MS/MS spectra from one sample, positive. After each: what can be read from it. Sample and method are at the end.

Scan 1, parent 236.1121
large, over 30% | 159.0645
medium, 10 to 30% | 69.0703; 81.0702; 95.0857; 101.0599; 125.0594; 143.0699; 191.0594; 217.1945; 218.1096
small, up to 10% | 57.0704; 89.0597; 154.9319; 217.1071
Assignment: Best ion formula, uncertain: C9H18NO6+. RT 357 s.
Ranked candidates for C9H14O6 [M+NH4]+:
- 0.35 triacetin, CC(=O)OCC(COC(C)=O)OC(C)=O
- 0.65 other
Peaks:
- 159.0645 = C7H11O4+
- 143.0699 = C7H11O3+
- 125.0594 = C7H9O2+
- 101.0599 = C5H9O2+
- 95.0857 = C7H11+
- 89.0597 = C4H9O2+
- 81.0702 = C6H9+
- 69.0703 = C5H9+
- 57.0704 = C4H9+

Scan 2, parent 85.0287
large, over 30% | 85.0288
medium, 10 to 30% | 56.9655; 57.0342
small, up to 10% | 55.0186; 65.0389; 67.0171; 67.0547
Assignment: Precursor loses CO to 57.0342. Low-mass fragments fit 57.0342 C3H5O+. RT 373 s.

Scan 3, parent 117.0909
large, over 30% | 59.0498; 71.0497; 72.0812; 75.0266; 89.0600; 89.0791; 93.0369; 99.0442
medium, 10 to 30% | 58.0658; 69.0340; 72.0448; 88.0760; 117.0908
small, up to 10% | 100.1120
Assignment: Ion formula C6H13O2+; adduct and structure open. Some main peaks are unassigned, so the spectrum may be mixed. RT 375 s.

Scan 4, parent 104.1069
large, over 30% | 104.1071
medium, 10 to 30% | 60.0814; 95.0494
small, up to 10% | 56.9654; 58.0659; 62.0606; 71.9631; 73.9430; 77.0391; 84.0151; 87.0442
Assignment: [M]+ of C5H14NO, probably Choline, C[N+](C)(C)CCO. Class: Organonitrogen compounds. RT 374 s.
Ranked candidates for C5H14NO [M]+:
- 0.73 Choline, C[N+](C)(C)CCO
- 0.27 other
Peaks:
- 104.1071 = C5H14NO+ (precursor)
- 62.0606 = C2H8NO+
- 60.0814 = C3H10N+ protonated trimethylamine
- 58.0659 = C3H8N+ dimethyliminium

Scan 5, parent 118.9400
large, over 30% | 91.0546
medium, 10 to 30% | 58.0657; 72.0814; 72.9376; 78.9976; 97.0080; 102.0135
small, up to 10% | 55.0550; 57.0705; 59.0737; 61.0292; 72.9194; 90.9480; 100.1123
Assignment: Not annotated. RT 370 s.

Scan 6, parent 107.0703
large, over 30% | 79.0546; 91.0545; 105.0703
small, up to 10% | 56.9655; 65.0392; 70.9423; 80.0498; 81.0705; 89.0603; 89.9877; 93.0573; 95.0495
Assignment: Ion formula C4H11O3+; adduct and structure open. A better scan would help confirm this. Some main peaks are unassigned, so the spectrum may be mixed. RT 375 s.

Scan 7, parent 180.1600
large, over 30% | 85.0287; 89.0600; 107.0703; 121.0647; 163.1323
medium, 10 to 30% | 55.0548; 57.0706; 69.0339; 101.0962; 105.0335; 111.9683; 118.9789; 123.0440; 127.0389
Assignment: Low-mass fragments fit 163.1323 C8H19O3+, 107.0703 C4H11O3+. RT 371 s.

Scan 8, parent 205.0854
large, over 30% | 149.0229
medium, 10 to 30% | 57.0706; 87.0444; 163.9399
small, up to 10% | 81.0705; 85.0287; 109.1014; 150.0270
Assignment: Tentatively Monobutyl phthalate, CCCCOC(=O)c1ccccc1C(=O)O (C12H14O4, [M+H-H2O]+). RT 367 s.
Ranked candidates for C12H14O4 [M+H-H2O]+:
- 0.65 Monobutyl phthalate, CCCCOC(=O)c1ccccc1C(=O)O
- 0.35 other
Peaks:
- 149.0229 = C8H5O3+
- 87.0444 = C4H7O2+
- 85.0287 = C4H5O2+
- 57.0706 = C4H9+

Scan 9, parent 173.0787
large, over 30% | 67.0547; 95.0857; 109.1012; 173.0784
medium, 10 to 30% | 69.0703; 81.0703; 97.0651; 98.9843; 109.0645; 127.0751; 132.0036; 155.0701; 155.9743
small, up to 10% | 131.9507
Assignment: Best ion formula, uncertain: C6H14NaO4+. The call may need more than this one scan. RT 355 s.

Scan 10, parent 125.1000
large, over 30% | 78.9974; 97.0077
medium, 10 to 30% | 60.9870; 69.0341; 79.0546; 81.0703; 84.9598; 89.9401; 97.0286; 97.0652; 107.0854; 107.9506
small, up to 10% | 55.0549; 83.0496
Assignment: No confident match or formula. RT 354 s.

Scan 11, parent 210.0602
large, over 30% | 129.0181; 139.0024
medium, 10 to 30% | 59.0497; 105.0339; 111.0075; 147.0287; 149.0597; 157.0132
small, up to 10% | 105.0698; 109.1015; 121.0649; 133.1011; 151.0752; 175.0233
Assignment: [M+NH4]+ of C6H8O7, probably Citric acid, O=C(O)CC(O)(CC(=O)O)C(=O)O. Class: Carboxylic acids and derivatives. RT 365 s.
Ranked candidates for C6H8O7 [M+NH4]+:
- 0.83 Citric acid, O=C(O)CC(O)(CC(=O)O)C(=O)O
- 0.17 other
Peaks:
- 157.0132 = C6H5O5+
- 147.0287 = C5H7O5+
- 129.0181 = C5H5O4+
- 111.0075 = C5H3O3+
- 59.0497 = C3H7O+

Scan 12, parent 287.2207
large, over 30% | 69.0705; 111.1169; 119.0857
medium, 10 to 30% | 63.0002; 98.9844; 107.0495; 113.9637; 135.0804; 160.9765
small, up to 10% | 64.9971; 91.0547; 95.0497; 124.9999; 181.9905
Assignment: [M+H]+ of C16H30O4, probably 2,2,4-Trimethyl-1,3-pentadienol diisobutyrate, CC(C)C(=O)OCC(C)(C)C(OC(=O)C(C)C)C(C)C. RT 372 s.
Ranked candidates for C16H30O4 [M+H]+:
- 0.79 2,2,4-Trimethyl-1,3-pentadienol diisobutyrate, CC(C)C(=O)OCC(C)(C)C(OC(=O)C(C)C)C(C)C
- 0.21 other
Peaks:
- 135.0804 = C9H11O+
- 119.0857 = C9H11+
- 111.1169 = C8H15+
- 107.0495 = C7H7O+
- 95.0497 = C6H7O+
- 91.0547 = C7H7+
- 69.0705 = C5H9+

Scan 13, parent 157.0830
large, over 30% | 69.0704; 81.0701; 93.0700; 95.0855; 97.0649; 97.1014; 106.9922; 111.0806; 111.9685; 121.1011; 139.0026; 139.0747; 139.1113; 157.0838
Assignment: Best ion formula, uncertain: C6H14NaO3+. Another ion of the same compound would help confirm this. Some main peaks are unassigned, so the spectrum may be mixed. RT 360 s.

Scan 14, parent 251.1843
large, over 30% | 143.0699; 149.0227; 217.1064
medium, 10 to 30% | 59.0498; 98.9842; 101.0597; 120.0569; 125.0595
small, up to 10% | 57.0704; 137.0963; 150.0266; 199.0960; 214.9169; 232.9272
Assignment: Best ion formula, uncertain: C12H27O5+. The call may need more than this one scan. Some main peaks are unassigned, so the spectrum may be mixed. RT 360 s.

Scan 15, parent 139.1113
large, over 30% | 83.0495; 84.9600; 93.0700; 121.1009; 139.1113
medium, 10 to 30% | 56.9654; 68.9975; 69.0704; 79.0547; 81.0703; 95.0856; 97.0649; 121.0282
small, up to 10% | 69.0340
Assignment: Ion formula C9H15O+; adduct and structure open. RT 354 s.
Ranked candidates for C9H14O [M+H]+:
- 0.14 Trans,cis-2,6-Nonadienal, CCC=CCCC=CC=O
- 0.05 7-methyloct-6-en-1-yn-3-ol, C#CC(O)CCC=C(C)C
- 0.05 CC(C)C1C=CC(=O)CC1
- 0.76 other
Peaks:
- 139.1113 = C9H15O+ (precursor)
- 121.1009 = C9H13+
- 97.0649 = C6H9O+
- 95.0856 = C7H11+
- 93.0700 = C7H9+
- 83.0495 = C5H7O+
- 81.0703 = C6H9+
- 79.0547 = C6H7+
- 69.0704 = C5H9+
- 69.0340 = C4H5O+

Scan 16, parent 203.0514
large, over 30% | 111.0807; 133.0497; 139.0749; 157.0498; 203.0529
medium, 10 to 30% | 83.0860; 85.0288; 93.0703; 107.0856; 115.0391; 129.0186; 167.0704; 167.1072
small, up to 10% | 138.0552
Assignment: Best ion formula, uncertain: C6H12NaO6+. The call may need more than this one scan. RT 356 s.

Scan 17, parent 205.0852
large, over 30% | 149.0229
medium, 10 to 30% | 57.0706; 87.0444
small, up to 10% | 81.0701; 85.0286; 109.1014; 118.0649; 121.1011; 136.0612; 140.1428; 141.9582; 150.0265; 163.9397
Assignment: Tentatively Monobutyl phthalate, CCCCOC(=O)c1ccccc1C(=O)O (C12H14O4, [M+H-H2O]+). RT 351 s.
Ranked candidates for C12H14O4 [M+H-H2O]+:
- 0.64 Monobutyl phthalate, CCCCOC(=O)c1ccccc1C(=O)O
- 0.36 other
Peaks:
- 149.0229 = C8H5O3+
- 87.0444 = C4H7O2+
- 85.0286 = C4H5O2+
- 57.0706 = C4H9+

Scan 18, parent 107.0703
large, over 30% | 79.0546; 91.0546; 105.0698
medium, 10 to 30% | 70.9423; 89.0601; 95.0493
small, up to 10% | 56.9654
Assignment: Ion formula C4H11O3+; adduct and structure open. A better scan would help confirm this. Some main peaks are unassigned, so the spectrum may be mixed. RT 355 s.

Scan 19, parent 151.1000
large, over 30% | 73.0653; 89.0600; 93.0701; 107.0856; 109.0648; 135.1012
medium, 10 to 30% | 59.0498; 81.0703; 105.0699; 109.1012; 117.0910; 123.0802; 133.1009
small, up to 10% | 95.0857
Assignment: Low-mass fragments fit 123.0802 C8H11O+, 109.1012 C8H13+, 109.0648 C7H9O+, 107.0856 C8H11+, 105.0699 C8H9+, 95.0857 C7H11+, 93.0701 C7H9+, 81.0703 C6H9+. RT 374 s.

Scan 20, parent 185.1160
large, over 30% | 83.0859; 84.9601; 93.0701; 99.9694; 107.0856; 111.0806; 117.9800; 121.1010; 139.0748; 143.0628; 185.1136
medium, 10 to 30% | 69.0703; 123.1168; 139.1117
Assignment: Precursor loses CH2O2 to 139.1117, C2H6O to 139.0748, CH2O2 + H2O to 121.1010. Low-mass fragments fit 139.1117 C9H15O+, 123.1168 C9H15+, 121.1010 C9H13+, 111.0806 C7H11O+, 107.0856 C8H11+, 93.0701 C7H9+, 83.0859 C6H11+, 69.0703 C5H9+. RT 354 s.

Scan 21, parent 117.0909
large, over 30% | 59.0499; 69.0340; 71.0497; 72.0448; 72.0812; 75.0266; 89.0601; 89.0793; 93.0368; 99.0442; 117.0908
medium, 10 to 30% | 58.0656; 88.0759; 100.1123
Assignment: Ion formula C6H13O2+; adduct and structure open. Some main peaks are unassigned, so the spectrum may be mixed. RT 354 s.

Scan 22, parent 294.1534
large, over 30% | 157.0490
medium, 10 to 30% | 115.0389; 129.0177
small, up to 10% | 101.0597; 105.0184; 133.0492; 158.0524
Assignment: [M+NH4]+ of C12H20O7, probably Triethyl citrate, CCOC(=O)CC(O)(CC(=O)OCC)C(=O)OCC. Class: Carboxylic acids and derivatives. RT 359 s.
Ranked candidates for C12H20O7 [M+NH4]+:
- 0.88 Triethyl citrate, CCOC(=O)CC(O)(CC(=O)OCC)C(=O)OCC
- 0.12 other
Peaks:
- 157.0490 = C7H9O4+
- 133.0492 = C5H9O4+
- 129.0177 = C5H5O4+
- 115.0389 = C5H7O3+

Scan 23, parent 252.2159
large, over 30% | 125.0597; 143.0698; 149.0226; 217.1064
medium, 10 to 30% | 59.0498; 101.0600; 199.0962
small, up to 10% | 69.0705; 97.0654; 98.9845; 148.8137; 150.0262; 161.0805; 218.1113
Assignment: Not annotated. RT 358 s.

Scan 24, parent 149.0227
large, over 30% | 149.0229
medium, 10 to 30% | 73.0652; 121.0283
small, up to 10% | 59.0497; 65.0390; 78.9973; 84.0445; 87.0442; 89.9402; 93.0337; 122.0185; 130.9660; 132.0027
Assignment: Ion formula C8H5O3+; adduct and structure open. A better scan would help confirm this. RT 362 s.

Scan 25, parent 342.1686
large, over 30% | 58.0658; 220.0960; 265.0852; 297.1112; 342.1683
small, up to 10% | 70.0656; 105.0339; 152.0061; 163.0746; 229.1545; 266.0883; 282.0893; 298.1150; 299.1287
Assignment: Ion formula C20H24NO4+; adduct and structure open. Class: Aporphines. RT 368 s.
Ranked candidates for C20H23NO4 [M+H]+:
- 0.30 Magnoflorine, COc1cc2c3c(c1[O-])-c1c(ccc(OC)c1O)CC3[N+](C)(C)CC2
- 0.70 other
Peaks:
- 342.1683 = C20H24NO4+ (precursor)
- 299.1287 = C18H19O4+
- 297.1112 = C18H17O4+
- 265.0852 = C17H13O3+
- 220.0960 = C12H14NO3+
- 163.0746 = C10H11O2+
- 105.0339 = C7H5O+
- 70.0656 = C4H8N+
- 58.0658 = C3H8N+

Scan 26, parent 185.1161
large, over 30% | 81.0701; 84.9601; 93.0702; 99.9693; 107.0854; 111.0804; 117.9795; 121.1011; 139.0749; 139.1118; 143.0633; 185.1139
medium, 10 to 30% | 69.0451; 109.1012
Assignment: Precursor loses CH2O2 to 139.1118, C2H6O to 139.0749, CH2O2 + H2O to 121.1011. Low-mass fragments fit 139.1118 C9H15O+, 121.1011 C9H13+, 111.0804 C7H11O+, 109.1012 C8H13+, 107.0854 C8H11+, 93.0702 C7H9+, 81.0701 C6H9+. RT 365 s.

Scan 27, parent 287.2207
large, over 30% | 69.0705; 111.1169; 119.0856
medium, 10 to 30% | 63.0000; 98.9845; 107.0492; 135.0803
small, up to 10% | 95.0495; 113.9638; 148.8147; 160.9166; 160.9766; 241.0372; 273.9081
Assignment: [M+H]+ of C16H30O4, probably 2,2,4-Trimethyl-1,3-pentadienol diisobutyrate, CC(C)C(=O)OCC(C)(C)C(OC(=O)C(C)C)C(C)C. RT 359 s.
Ranked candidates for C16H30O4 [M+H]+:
- 0.79 2,2,4-Trimethyl-1,3-pentadienol diisobutyrate, CC(C)C(=O)OCC(C)(C)C(OC(=O)C(C)C)C(C)C
- 0.21 other
Peaks:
- 135.0803 = C9H11O+
- 119.0856 = C9H11+
- 111.1169 = C8H15+
- 107.0492 = C7H7O+
- 95.0495 = C6H7O+
- 69.0705 = C5H9+

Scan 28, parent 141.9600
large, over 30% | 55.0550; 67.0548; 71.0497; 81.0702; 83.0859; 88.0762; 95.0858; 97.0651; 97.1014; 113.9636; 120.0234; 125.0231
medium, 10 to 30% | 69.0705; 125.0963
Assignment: Not annotated. RT 354 s.

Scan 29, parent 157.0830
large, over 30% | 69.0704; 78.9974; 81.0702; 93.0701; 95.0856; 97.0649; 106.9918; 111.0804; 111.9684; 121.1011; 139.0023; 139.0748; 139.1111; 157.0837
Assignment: Best ion formula, uncertain: C6H14NaO3+. The call may need more than this one scan. Some main peaks are unassigned, so the spectrum may be mixed. RT 370 s.

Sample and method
Listed for the study as a whole: Bacteria, Fungi
Acquired on: Q Exactive Plus
Material: building material coupon swab
Setting: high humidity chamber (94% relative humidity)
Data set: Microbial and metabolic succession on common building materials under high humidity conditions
Keywords: metabolomics, built environment
Accession: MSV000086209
